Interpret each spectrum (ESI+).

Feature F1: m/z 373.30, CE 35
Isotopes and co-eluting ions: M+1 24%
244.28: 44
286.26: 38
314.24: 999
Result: Ion formula probably C22H37N4O+. This scan alone may not settle the call. tR 17.4 min.

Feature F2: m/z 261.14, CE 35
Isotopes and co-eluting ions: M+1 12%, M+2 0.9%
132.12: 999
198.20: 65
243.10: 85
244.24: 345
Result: The ion is C11H21N2O5+. This scan alone may not settle the call. tR 17.4 min.

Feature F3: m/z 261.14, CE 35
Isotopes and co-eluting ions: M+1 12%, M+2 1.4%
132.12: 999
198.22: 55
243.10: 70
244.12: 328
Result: The ion is C11H21N2O5+. This scan alone may not settle the call. tR 17.4 min.

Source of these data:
Listed for the study as a whole: Physcomitrium patens, blank sample
Instrument: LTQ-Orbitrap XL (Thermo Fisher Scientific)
Sample metadata: tissue: gametophore; strain: Gransden; organism: Physcomitrium patens; treatment: 18O treatment
Dataset: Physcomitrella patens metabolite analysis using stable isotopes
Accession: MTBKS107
